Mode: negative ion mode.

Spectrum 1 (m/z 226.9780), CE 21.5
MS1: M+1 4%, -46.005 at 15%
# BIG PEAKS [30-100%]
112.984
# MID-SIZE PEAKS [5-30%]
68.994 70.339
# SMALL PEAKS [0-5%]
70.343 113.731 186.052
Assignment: Likely inorganic or metal-containing ion. This scan alone may not settle the call. Estimated probability 0.78. tR 6.0 min.

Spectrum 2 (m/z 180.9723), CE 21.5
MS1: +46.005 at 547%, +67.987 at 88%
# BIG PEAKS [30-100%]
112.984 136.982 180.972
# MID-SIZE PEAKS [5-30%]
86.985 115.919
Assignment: Likely inorganic or metal-containing ion. Estimated probability 0.65. tR 5.9 min.

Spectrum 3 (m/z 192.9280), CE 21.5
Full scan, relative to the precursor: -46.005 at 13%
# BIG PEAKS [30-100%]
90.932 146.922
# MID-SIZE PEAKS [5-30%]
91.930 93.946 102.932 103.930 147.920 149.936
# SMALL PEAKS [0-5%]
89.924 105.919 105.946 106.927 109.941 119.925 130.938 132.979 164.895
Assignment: Likely inorganic or metal-containing ion. Estimated probability 0.80. tR 6.1 min.

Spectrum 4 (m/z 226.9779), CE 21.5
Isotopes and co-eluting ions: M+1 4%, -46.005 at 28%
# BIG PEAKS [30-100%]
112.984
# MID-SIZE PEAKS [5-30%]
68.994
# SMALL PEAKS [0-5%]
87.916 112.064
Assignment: Likely inorganic or metal-containing ion. Estimated probability 0.65. tR 5.9 min.

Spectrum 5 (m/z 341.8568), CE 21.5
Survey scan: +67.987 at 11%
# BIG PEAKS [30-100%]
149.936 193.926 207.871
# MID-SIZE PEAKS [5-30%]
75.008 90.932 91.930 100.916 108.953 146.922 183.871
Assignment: Likely inorganic or metal-containing ion. Estimated probability 0.80. tR 5.8 min.

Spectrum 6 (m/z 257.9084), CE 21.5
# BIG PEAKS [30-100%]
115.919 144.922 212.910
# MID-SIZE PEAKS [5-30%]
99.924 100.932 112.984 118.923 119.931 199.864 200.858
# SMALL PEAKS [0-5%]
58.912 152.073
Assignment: Likely inorganic or metal-containing ion. Estimated probability 0.80. tR 5.8 min.

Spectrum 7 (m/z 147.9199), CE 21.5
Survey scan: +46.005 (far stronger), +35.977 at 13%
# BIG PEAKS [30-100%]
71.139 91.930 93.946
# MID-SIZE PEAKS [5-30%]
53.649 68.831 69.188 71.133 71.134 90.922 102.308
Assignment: Likely inorganic or metal-containing ion. This scan alone may not settle the call. Estimated probability 0.78. tR 6.0 min.

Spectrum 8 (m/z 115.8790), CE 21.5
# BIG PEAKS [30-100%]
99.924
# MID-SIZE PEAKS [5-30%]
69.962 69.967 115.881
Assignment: Likely inorganic or metal-containing ion. This scan alone may not settle the call. Estimated probability 0.78. The spectrum may be mixed. tR 6.0 min.

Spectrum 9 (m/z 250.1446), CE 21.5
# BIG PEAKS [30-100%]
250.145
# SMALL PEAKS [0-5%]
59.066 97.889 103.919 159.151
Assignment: Likely inorganic or metal-containing ion. This scan alone may not settle the call. Estimated probability 0.78. tR 6.0 min.

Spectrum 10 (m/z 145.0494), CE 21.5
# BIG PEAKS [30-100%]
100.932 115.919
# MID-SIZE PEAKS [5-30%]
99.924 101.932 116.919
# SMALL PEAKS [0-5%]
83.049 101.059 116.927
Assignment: Likely inorganic or metal-containing ion. Estimated probability 0.80. The spectrum may be mixed. tR 5.8 min.

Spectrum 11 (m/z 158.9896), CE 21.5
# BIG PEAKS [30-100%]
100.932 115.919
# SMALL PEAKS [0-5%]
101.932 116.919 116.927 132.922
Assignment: Likely inorganic or metal-containing ion. Estimated probability 0.80. The spectrum may be mixed. tR 6.0 min.

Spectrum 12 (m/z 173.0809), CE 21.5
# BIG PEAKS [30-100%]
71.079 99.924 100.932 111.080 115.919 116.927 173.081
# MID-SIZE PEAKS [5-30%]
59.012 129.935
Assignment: Likely inorganic or metal-containing ion. Estimated probability 0.80. tR 6.0 min.

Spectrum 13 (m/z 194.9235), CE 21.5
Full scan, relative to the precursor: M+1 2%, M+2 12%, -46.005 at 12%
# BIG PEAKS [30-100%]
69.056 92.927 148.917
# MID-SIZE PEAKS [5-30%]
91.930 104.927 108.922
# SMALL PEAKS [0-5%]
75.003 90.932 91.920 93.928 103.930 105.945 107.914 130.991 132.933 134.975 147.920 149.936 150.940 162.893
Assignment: Likely inorganic or metal-containing ion. Estimated probability 0.80. tR 6.1 min.

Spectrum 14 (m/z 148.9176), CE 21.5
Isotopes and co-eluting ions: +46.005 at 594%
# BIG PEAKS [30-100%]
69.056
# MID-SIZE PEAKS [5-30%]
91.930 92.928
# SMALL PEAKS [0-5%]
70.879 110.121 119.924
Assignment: Likely inorganic or metal-containing ion. This scan alone may not settle the call. Estimated probability 0.78. tR 5.9 min.

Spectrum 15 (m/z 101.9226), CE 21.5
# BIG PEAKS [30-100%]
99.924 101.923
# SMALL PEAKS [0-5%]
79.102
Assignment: Likely inorganic or metal-containing ion. This scan alone may not settle the call. Estimated probability 0.78. The spectrum may be mixed. tR 6.0 min.

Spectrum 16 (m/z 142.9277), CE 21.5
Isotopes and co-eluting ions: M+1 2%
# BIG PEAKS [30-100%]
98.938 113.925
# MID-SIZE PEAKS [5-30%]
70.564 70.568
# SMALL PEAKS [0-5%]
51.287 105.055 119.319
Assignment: Likely inorganic or metal-containing ion. This scan alone may not settle the call. Estimated probability 0.78. tR 6.0 min.

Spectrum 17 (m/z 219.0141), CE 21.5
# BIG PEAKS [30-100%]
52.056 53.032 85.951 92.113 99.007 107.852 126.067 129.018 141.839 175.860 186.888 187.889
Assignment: Likely inorganic or metal-containing ion. This scan alone may not settle the call. Estimated probability 0.78. tR 6.0 min.

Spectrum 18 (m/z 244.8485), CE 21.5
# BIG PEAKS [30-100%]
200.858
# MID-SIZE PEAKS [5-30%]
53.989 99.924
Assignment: Likely inorganic or metal-containing ion. This scan alone may not settle the call. Estimated probability 0.78. tR 5.8 min.

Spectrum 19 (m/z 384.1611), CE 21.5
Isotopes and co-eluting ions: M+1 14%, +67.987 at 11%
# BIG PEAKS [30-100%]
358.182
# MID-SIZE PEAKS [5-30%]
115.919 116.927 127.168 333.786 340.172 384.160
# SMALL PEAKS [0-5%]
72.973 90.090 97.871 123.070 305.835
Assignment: Probably not a sample metabolite as such: iron adduct ion, FeC18H32O5-. Estimated probability 0.64. tR 5.9 min.

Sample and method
Organism or sample type: Solanum lycopersicum
MS platform: Thermo Q Exactive Plus Orbitrap
Extract: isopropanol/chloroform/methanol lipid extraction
Treatment: hypoxia (48 h waterlogging)
Material: roots
Strain: Moneymaker
Method: C30 reversed phase, negative mode
Title: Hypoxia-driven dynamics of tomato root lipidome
